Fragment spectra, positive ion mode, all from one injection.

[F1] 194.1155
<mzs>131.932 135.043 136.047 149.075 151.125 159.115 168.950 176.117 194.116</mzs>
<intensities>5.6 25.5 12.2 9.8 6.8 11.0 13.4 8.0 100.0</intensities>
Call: Best ion formula, uncertain: C9H17NNaO2+. A better scan would help confirm this. RT = 8.7 min

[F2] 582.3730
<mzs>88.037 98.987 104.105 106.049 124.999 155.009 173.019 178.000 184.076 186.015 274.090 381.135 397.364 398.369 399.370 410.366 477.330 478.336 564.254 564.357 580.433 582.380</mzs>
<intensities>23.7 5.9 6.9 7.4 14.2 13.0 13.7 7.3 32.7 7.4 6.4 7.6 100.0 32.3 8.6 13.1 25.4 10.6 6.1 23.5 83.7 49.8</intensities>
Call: Best ion formula, uncertain: C28H57NO9P+. A better scan would help confirm this. RT = 8.1 min

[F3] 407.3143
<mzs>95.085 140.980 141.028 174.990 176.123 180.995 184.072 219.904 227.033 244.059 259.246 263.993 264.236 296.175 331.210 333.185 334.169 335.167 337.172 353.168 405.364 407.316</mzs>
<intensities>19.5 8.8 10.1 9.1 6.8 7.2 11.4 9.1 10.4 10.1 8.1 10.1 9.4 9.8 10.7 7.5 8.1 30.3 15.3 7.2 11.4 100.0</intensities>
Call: Low-mass fragments fit 95.085 C7H11+. No confident formula. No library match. RT = 8.5 min

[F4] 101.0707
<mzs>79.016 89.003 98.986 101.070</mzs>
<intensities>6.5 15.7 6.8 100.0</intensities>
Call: Best ion formula, uncertain: C4H9N2O+. RT = 7.8 min

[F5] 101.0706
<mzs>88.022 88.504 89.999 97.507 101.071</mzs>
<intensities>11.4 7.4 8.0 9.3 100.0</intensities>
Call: Best ion formula, uncertain: C4H9N2O+. RT = 9.0 min

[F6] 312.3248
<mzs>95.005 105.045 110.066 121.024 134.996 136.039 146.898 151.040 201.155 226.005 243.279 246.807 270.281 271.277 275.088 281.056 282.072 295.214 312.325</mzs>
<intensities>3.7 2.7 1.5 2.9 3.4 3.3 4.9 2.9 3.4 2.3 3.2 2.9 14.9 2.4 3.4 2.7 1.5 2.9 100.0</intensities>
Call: Best ion formula, uncertain: C20H42NO+. A better scan would help confirm this. RT = 8.7 min

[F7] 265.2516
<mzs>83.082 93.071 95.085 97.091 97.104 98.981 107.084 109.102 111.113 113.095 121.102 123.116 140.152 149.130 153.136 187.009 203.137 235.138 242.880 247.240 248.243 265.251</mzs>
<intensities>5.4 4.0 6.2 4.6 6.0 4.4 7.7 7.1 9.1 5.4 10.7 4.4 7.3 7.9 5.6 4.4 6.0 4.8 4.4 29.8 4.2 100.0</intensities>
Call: Ion C18H33O+, likely [M+H-H2O]+ of C18H34O2; structure open. RT = 8.0 min

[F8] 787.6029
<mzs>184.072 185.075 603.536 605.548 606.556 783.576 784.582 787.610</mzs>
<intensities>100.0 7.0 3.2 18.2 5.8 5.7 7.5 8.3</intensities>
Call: The ion is C44H85NO8P+. Class: Glycerophospholipids. What was isolated is the M+1 isotope of that ion. RT = 8.4 min

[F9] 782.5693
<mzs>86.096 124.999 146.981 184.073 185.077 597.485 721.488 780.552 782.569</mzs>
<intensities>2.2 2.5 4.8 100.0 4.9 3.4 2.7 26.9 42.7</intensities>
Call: Best ion formula, uncertain: C44H81NO8P+. Class: Glycerophospholipids. RT = 8.8 min.
Peaks:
184.073: C5H15NO4P+
782.569: C44H81NO8P+ precursor

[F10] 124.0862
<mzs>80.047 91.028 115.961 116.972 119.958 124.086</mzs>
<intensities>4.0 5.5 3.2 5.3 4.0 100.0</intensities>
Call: The ion is C6H10N3+. A better scan would help confirm this. RT = 7.8 min

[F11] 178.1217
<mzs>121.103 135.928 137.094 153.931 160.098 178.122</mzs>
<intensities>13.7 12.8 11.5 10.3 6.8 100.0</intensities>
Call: The ion is C11H16NO+. A better scan would help confirm this. RT = 8.1 min

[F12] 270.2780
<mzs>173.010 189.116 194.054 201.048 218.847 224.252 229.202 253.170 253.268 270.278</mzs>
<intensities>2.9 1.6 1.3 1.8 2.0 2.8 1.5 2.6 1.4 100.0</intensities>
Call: Best ion formula, uncertain: C17H36NO+. A better scan would help confirm this. RT = 8.9 min

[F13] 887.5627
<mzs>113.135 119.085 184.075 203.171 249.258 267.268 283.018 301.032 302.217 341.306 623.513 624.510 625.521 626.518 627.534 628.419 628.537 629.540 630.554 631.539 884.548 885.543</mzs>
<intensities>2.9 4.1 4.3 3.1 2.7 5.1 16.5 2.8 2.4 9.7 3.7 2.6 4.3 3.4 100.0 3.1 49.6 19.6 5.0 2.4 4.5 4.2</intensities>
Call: Likely the lipid PI 38:4 (C47H83O13P, [M+H]+). A better scan would help confirm this. RT = 7.9 min.
Peaks:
119.085: C9H11+
267.268: C18H35O+
627.534: C41H71O4+

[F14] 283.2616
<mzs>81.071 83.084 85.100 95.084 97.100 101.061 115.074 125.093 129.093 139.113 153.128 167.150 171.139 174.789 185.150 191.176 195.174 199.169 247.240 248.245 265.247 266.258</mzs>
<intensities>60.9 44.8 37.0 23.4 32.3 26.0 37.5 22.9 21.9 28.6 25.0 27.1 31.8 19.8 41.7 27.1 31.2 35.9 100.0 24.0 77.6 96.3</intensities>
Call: The ion is C18H35O2+. A better scan would help confirm this. RT = 8.0 min

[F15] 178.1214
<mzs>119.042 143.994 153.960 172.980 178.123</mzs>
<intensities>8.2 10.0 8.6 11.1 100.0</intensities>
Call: Best ion formula, uncertain: C11H16NO+. A better scan would help confirm this. RT = 8.6 min

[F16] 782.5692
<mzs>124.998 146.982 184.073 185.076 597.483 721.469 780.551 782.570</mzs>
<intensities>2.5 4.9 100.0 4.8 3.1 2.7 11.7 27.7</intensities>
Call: Best ion formula, uncertain: C44H81NO8P+. RT = 8.3 min.
Peaks:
184.073: C5H15NO4P+
782.570: C44H81NO8P+ precursor

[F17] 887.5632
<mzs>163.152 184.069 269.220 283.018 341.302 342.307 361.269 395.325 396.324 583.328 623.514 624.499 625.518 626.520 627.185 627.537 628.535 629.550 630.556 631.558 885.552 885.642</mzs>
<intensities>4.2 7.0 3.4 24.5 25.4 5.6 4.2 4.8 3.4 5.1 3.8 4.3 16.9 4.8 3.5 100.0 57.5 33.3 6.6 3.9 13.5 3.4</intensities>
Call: The ion is C47H84O13P+. RT = 8.4 min

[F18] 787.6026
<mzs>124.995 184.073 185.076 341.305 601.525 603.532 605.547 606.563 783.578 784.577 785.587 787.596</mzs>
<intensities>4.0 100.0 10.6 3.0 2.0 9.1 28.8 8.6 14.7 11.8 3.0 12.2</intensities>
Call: The ion is C44H85NO8P+. Class: Glycerophospholipids. What was isolated is the M+1 isotope of that ion. RT = 7.7 min

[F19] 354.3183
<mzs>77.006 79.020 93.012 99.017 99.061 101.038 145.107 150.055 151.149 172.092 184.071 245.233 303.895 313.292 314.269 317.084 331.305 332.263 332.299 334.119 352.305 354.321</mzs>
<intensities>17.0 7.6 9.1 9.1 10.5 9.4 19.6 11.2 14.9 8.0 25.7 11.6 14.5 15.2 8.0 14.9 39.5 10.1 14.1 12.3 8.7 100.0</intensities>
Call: Low-mass fragments fit 145.107 C5H13N4O+, 101.038 C8H5+. No confident formula. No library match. RT = 8.9 min

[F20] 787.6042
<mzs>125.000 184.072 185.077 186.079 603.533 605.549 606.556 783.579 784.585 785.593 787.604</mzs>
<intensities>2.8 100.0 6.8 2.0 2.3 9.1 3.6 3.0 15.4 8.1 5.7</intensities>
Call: The ion is C44H85NO8P+. Class: Glycerophospholipids. What was isolated is the M+1 isotope of that ion. RT = 8.9 min

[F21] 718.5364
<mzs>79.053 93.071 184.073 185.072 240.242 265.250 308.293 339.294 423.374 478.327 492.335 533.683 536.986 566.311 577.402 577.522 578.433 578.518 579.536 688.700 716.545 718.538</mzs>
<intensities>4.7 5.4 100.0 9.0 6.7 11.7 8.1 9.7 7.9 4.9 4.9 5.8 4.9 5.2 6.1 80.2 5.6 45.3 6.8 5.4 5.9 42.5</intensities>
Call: The ion is C39H77NO8P+. Class: Glycerophospholipids. A better scan would help confirm this. RT = 8.4 min.
Peaks:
79.053: C6H7+
184.073: C5H15NO4P+
265.250: C18H33O+
308.293: C20H38NO+
478.327: C24H49NO6P+
718.538: C39H77NO8P+ precursor

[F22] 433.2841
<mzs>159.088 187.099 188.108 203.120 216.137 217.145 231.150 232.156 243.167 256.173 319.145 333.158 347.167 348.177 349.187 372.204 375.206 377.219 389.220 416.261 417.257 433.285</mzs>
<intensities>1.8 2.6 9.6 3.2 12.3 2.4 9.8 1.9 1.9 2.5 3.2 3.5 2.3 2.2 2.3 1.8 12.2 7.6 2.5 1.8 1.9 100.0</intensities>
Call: Best ion formula, uncertain: C28H37N2O2+. A better scan would help confirm this. RT = 8.6 min

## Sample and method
Species: Mus musculus
Mass spectrometer: maXis
Study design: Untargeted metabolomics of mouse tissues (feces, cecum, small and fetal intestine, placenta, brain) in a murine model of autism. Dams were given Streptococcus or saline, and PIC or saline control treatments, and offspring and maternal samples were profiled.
Dataset: CalTech murine model autism study
Tags: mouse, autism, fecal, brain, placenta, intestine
